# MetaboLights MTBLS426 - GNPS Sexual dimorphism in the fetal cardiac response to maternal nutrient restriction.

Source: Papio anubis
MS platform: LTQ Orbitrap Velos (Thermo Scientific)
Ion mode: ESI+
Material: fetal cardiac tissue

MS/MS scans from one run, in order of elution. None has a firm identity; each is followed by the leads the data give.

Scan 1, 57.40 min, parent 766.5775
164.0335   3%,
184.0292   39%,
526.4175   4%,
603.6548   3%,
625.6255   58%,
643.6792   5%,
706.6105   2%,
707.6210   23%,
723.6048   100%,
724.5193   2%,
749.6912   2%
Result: Ion formula C44H81NO7P+; adduct and structure open. This scan alone may not settle the call.

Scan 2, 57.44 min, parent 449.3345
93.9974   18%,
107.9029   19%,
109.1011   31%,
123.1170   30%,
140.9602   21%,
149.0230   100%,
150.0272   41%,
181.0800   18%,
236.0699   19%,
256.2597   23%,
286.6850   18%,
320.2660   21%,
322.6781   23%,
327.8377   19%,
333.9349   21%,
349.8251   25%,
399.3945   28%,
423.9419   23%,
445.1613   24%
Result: Low-mass fragments fit 123.1170 C9H15+, 109.1011 C8H13+. Formula: undetermined. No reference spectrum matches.

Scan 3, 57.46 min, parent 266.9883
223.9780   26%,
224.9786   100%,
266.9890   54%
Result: Reads as inorganic or metal-containing ion. (p = 0.80)
